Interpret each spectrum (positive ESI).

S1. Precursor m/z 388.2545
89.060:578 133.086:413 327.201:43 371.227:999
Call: The ion is C16H38NO9+. RT = 4.0 min

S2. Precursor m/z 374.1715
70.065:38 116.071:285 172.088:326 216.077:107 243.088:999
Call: Low-mass fragments fit 172.088 C10H10N3+, 116.071 C5H10NO2+. No formula scored well. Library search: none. RT = 4.1 min

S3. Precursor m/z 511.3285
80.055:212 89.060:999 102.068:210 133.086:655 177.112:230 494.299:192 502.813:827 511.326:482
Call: Low-mass fragments fit 133.086 C6H13O3+, 89.060 C4H9O2+. Possible markers: 133.086 (polyethylene glycol unit), 89.060 (polyethylene glycol unit). No formula scored well. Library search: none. RT = 6.3 min

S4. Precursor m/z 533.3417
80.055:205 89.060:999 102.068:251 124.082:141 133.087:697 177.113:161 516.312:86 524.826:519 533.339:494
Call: Low-mass fragments fit 133.087 C6H13O3+, 89.060 C4H9O2+. Possible markers: 133.087 (polyethylene glycol unit), 89.060 (polyethylene glycol unit). No formula scored well. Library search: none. RT = 6.4 min

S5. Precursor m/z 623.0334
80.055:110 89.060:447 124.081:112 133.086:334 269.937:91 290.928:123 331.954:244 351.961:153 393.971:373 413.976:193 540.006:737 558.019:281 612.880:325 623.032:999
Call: Low-mass fragments fit 133.086 C6H13O3+, 89.060 C4H9O2+. Possible markers: 133.086 (polyethylene glycol unit), 89.060 (polyethylene glycol unit). No formula scored well. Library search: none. RT = 6.7 min

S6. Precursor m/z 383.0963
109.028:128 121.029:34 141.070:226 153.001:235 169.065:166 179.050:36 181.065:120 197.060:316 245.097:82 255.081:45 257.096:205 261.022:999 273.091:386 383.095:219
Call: Low-mass fragments fit 141.070 C11H9+, 109.028 C6H5O2+. No formula scored well. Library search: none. RT = 7.1 min

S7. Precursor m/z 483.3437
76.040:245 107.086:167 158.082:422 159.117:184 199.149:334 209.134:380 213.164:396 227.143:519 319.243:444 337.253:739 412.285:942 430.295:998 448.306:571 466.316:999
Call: The ion is C26H47N2O6+. RT = 8.2 min.
Peak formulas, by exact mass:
- 76.040 C2H6NO2+
- 107.086 C8H11+
- 158.082 C7H12NO3+
- 159.117 C12H15+
- 199.149 C15H19+
- 209.134 C16H17+
- 213.164 C16H21+
- 227.143 C16H19O+
- 319.243 C24H31+ (C2H16N2O6 lost)
- 337.253 C24H33O+ (C2H14N2O5 lost)
- 412.285 C26H38NO3+ (H9NO3 lost)
- 448.306 C26H42NO5+ (H2O + NH3 lost)

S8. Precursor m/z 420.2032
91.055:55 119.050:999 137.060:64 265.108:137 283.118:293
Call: Ion C22H30NO7+, likely [M+NH4]+ of C22H26O7; structure open. RT = 9.2 min.
Peak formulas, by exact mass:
- 91.055 C7H7+
- 119.050 C8H7O+
- 137.060 C8H9O2+
- 265.108 C14H17O5+ (C8H13NO2 lost)
- 283.118 C14H19O6+ (C8H11NO lost)

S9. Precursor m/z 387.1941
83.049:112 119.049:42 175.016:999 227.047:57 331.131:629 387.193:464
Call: Low-mass fragments fit 83.049 C5H7O+. Formula candidates: C19H32O6P+, score 0.12. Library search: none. RT = 10.0 min

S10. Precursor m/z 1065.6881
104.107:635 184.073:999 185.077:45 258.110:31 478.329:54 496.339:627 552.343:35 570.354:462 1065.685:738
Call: A weak lead: LPC 18:1, C26H52NO7P, [2M+Na]+. Another ion of the same compound would help confirm this. RT = 11.7 min.
Peak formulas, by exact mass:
- 104.107 C5H14NO+
- 478.329 C22H50NNaO6P+
- 1065.685 C52H104N2NaO14P2+ precursor

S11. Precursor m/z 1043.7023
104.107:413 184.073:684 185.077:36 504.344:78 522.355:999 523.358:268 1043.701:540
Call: The ion is C52H105N2O14P2+. RT = 12.1 min

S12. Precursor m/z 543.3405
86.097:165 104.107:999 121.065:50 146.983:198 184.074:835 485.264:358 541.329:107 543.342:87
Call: Low-mass fragments fit 104.107 C5H14NO+, 86.097 C5H12N+. Possible markers: 104.107 (choline). Formula candidates: C29H48N2NaO6+, score 0.09. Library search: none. RT = 12.2 min

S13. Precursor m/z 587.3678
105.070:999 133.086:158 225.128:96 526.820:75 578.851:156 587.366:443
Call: Low-mass fragments fit 133.086 C6H13O3+, 105.070 C8H9+. Possible markers: 133.086 (polyethylene glycol unit). No formula scored well. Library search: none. RT = 12.2 min

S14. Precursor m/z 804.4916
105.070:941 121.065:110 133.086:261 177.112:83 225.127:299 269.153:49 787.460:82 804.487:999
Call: Low-mass fragments fit 121.065 C8H9O+, 105.070 C8H9+. No formula scored well. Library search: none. RT = 12.4 min

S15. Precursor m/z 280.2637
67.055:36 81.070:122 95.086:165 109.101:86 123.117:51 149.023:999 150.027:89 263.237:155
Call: Ion formula probably C18H34NO+. Much of the strong signal is not assigned to this ion. RT = 13.7 min

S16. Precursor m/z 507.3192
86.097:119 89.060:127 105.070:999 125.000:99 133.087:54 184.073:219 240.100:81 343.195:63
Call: Low-mass fragments fit 133.087 C6H13O3+, 105.070 C8H9+, 89.060 C4H9O2+, 86.097 C5H12N+. No formula scored well. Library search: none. RT = 13.9 min

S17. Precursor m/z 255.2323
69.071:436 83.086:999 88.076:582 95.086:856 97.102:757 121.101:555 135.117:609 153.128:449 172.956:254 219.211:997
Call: Ion formula probably C16H31O2+. This spectrum alone may not be enough to confirm it. RT = 14.6 min.
Peak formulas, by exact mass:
- 69.071 C5H9+ (C11H22O2 lost)
- 83.086 C6H11+ (C10H20O2 lost)
- 95.086 C7H11+ (C9H20O2 lost)
- 97.102 C7H13+ (C9H18O2 lost)
- 121.101 C9H13+ (C7H18O2 lost)
- 135.117 C10H15+ (C6H16O2 lost)
- 153.128 C10H17O+ (C6H14O lost)
- 219.211 C16H27+ (2 H2O lost)

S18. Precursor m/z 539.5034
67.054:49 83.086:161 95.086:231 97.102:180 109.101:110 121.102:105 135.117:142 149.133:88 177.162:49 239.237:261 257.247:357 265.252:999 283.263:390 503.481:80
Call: The ion is C34H67O4+. RT = 16.1 min

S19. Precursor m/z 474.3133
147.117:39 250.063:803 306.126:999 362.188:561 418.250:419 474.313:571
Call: Ion formula probably C28H45NO3P+. Class: Benzene and substituted derivatives. RT = 16.3 min.
Peak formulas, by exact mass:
- 250.063 C12H13NO3P+
- 306.126 C16H21NO3P+ (C12H24 lost)
- 362.188 C20H29NO3P+ (C8H16 lost)
- 474.313 C28H45NO3P+ precursor
Ranked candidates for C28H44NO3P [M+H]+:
- CC(C)(C)c1ccc(OP(N)(=O)Oc2ccc(C(C)(C)C)cc2C(C)(C)C)c(C(C)(C)C)c1 (in silico), p=0.18
- none of these, p=0.82

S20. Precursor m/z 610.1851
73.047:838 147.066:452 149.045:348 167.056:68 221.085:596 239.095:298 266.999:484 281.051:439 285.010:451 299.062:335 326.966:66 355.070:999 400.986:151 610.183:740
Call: Low-mass fragments fit 149.045 C5H9O5+, 147.066 C6H11O4+. No formula scored well. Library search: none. RT = 21.6 min

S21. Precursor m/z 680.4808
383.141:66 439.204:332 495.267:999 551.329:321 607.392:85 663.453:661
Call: Likely Tris(2,4-di-tert-butylphenyl)phosphate, CC(C)(C)c1ccc(OP(=O)(Oc2ccc(C(C)(C)C)cc2C(C)(C)C)Oc2ccc(C(C)(C)C)cc2C(C)(C)C)c(C(C)(C)C)c1 (C42H63O4P, [M+NH4]+). RT = 22.3 min.
Peak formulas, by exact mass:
- 383.141 C22H24O4P+
- 439.204 C26H32O4P+
- 495.267 C30H40O4P+ (C12H27N lost)
- 551.329 C34H48O4P+ (C8H19N lost)
- 607.392 C38H56O4P+ (C4H11N lost)
Ranked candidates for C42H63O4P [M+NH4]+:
- Tris(2,4-di-tert-butylphenyl)phosphate, CC(C)(C)c1ccc(OP(=O)(Oc2ccc(C(C)(C)C)cc2C(C)(C)C)Oc2ccc(C(C)(C)C)cc2C(C)(C)C)c(C(C)(C)C)c1, p=0.83
- none of these, p=0.17

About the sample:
MS platform: impact II
Run type: blank
Dataset: Burkholderia thailandensis-exposed Murine Airway Epithelial and Murine Macrophage Cells and Monocultures
MassIVE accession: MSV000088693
